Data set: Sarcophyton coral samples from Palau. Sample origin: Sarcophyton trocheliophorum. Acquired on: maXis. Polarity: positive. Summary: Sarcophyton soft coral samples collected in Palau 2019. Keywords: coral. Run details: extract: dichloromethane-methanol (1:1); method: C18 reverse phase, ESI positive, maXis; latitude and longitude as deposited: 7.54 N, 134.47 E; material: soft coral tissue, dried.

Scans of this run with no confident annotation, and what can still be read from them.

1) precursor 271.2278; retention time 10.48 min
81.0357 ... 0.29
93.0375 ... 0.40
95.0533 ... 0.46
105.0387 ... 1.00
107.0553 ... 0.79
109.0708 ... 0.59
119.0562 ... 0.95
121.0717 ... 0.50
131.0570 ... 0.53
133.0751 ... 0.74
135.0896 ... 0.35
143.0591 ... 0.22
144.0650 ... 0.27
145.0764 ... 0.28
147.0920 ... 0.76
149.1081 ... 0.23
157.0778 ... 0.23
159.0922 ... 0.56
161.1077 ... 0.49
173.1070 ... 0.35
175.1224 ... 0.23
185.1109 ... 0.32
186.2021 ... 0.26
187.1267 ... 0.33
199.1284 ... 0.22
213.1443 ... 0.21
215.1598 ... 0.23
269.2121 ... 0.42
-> Formula: undetermined. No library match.

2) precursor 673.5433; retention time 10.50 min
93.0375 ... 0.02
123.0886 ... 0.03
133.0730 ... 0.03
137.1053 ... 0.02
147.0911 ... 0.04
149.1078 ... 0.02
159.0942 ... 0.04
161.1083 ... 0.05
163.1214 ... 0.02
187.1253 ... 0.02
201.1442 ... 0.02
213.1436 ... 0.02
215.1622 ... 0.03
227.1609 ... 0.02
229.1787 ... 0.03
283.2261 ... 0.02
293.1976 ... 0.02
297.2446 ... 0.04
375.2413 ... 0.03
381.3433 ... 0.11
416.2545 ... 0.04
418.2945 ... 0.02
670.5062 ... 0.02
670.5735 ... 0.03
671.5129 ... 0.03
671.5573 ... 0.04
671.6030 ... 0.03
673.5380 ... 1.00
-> Ion formula probably C42H73O6+. A better scan would help confirm this.

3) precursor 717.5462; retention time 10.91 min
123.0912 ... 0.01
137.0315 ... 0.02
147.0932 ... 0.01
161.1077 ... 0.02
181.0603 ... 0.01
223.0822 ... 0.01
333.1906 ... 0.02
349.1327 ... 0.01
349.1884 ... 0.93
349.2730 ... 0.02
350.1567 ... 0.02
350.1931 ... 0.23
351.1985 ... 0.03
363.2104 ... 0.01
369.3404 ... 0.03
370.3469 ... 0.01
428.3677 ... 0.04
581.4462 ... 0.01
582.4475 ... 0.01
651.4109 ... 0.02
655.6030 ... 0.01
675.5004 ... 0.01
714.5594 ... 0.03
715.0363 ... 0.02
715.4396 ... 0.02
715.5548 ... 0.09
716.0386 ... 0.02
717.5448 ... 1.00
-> Candidate ion formulas, none certain: C39H77N2O7S+, score 0.28. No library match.

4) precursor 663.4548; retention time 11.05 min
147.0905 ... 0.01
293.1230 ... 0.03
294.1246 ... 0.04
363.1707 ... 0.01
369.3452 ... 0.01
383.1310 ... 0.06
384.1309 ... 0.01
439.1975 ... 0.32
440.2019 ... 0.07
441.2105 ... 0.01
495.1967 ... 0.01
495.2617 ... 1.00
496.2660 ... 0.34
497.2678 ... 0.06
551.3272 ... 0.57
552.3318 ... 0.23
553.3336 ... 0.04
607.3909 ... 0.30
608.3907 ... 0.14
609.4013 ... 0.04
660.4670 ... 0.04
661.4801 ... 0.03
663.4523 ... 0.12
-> Ion formula C42H64O4P+; adduct and structure open. A better scan would help confirm this.

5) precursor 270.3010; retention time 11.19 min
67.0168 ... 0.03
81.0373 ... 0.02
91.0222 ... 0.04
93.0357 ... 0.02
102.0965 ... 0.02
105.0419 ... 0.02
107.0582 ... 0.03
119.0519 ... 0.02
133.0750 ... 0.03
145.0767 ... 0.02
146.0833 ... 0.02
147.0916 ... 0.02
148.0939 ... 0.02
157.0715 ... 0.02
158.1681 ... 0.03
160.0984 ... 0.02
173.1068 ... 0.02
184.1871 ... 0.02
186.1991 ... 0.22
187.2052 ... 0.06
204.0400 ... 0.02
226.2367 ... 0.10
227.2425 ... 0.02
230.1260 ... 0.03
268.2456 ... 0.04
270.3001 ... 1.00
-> Formula: undetermined. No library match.

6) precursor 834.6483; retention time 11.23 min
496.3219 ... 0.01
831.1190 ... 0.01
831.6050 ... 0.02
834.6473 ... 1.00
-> Ion formula probably C47H89NNaO9+. Another ion of the same compound would help confirm this.

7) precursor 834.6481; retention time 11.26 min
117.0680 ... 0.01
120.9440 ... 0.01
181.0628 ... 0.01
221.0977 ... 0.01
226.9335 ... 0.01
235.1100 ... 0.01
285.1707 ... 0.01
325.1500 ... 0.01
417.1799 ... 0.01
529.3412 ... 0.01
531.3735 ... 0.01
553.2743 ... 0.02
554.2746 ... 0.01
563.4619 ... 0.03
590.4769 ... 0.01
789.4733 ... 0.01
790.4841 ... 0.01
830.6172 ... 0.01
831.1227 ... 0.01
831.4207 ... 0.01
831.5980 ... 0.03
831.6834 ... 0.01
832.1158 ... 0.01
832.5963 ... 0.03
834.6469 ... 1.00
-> Ion formula probably C47H89NNaO9+. Another ion of the same compound would help confirm this.

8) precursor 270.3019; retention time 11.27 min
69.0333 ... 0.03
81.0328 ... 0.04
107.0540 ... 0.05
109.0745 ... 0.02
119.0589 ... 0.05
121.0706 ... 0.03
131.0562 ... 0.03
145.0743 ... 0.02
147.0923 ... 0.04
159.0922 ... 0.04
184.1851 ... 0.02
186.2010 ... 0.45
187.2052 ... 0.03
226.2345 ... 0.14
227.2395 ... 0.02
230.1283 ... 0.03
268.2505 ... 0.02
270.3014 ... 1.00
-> Fragments with one fitting formula: 69.0333 C4H5O+. Formula: undetermined. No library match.

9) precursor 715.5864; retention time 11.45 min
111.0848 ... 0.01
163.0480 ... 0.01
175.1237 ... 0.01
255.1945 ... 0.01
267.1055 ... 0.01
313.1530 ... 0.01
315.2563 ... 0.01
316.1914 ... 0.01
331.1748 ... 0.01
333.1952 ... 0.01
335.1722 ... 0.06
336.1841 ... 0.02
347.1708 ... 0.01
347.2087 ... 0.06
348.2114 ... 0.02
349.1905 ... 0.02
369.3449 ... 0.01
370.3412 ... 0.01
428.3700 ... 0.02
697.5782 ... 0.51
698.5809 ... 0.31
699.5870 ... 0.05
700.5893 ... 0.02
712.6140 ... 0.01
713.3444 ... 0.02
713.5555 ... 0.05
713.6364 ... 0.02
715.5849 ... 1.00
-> Ion formula probably C45H79O6+. A better scan would help confirm this.

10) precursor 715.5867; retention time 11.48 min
135.0896 ... 0.01
147.0911 ... 0.01
161.1078 ... 0.01
181.0610 ... 0.01
247.0798 ... 0.01
255.1933 ... 0.02
292.1819 ... 0.01
293.1970 ... 0.01
295.1366 ... 0.01
315.1828 ... 0.01
316.1840 ... 0.01
331.1803 ... 0.02
333.1902 ... 0.01
335.1730 ... 0.06
336.1797 ... 0.01
347.2119 ... 0.05
349.1903 ... 0.01
349.2683 ... 0.01
371.2491 ... 0.01
428.3656 ... 0.02
697.5751 ... 0.52 [C45H77O5+ loss of H2O]
698.5814 ... 0.21
699.5809 ... 0.05
700.5931 ... 0.01
712.6373 ... 0.01
713.5394 ... 0.04
713.6399 ... 0.02
715.5858 ... 1.00 [precursor]
-> Ion formula probably C45H79O6+. A better scan would help confirm this. Confidence 0.70.

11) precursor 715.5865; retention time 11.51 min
97.0690 ... 0.02
149.1086 ... 0.02
177.0704 ... 0.02
181.0612 ... 0.02
193.0662 ... 0.02
197.0563 ... 0.02
198.0613 ... 0.02
315.1815 ... 0.03
315.2604 ... 0.02
329.1502 ... 0.02
331.2614 ... 0.02
332.1786 ... 0.02
333.1924 ... 0.02
335.1672 ... 0.06
347.2107 ... 0.04
349.1906 ... 0.02
355.1842 ... 0.02
367.3289 ... 0.02
369.1826 ... 0.02
369.3468 ... 0.02
428.3649 ... 0.07 [C29H48O2+•]
697.5755 ... 0.49 [C45H77O5+ loss of H2O]
698.5779 ... 0.28
699.5845 ... 0.06
712.4161 ... 0.02
712.5297 ... 0.03
713.5480 ... 0.10
715.5845 ... 1.00 [precursor]
-> Ion formula probably C45H79O6+. A better scan would help confirm this. Confidence 0.79.

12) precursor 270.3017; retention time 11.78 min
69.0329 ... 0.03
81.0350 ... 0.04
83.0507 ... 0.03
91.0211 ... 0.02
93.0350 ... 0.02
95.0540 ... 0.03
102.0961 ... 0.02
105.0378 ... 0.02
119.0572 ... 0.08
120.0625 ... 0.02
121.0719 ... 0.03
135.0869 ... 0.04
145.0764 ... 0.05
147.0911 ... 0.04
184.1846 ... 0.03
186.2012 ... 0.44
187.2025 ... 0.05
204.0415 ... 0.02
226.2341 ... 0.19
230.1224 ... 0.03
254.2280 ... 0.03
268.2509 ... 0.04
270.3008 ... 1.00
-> Formula: undetermined. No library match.

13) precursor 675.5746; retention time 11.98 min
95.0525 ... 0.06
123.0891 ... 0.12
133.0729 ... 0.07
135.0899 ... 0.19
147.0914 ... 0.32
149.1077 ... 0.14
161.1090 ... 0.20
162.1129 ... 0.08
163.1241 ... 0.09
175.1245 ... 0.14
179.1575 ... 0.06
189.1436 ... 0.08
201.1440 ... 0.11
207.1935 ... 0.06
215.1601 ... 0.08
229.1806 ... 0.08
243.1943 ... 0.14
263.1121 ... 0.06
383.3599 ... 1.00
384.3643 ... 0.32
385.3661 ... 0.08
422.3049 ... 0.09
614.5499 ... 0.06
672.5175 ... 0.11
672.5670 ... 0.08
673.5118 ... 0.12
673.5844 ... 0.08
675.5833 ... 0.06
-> Fragments with one fitting formula: 149.1077 C9H13N2+. Formula: undetermined. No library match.

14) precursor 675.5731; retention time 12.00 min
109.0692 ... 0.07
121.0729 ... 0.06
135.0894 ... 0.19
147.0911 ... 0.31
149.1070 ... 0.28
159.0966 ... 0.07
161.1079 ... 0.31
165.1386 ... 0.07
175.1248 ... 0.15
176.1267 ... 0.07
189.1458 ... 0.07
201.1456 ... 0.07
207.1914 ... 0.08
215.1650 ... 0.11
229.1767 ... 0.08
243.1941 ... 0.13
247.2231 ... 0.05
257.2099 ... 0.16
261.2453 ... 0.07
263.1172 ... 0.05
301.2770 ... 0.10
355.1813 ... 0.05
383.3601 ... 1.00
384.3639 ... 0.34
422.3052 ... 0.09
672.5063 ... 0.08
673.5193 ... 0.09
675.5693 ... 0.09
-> Fragments with one fitting formula: 165.1386 C10H17N2+, 149.1070 C9H13N2+. Formula: undetermined. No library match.

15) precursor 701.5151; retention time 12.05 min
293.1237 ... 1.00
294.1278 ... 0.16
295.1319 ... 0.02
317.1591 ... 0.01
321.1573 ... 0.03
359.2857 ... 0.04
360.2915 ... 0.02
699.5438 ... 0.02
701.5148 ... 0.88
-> Candidate ion formulas, none certain: C38H73N2O7S+, score 0.13. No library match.

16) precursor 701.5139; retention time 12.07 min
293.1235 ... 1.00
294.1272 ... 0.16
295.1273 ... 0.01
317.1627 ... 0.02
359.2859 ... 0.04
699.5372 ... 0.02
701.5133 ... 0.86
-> Candidate ion formulas, none certain: C38H73N2O7S+, score 0.37. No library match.

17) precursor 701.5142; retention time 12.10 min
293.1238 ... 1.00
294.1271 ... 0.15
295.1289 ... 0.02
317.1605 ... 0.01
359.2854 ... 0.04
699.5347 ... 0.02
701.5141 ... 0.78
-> Candidate ion formulas, none certain: C38H73N2O7S+, score 0.45. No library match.

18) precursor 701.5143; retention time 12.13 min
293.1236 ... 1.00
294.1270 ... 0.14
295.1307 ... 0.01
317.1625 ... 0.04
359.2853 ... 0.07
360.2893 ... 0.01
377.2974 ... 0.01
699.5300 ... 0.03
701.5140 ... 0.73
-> Candidate ion formulas, none certain: C38H73N2O7S+, score 0.12. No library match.

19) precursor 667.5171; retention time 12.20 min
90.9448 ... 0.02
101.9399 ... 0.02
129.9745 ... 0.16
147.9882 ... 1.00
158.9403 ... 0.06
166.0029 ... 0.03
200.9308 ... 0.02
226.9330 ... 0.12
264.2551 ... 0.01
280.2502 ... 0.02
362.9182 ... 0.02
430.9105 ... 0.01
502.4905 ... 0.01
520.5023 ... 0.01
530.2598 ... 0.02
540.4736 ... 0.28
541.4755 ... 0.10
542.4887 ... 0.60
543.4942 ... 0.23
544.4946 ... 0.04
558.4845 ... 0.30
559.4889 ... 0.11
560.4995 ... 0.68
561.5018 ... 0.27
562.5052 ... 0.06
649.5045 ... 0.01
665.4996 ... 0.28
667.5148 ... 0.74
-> Candidate ion formulas, none certain: C36H73N2NaO5P+, score 0.21. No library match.
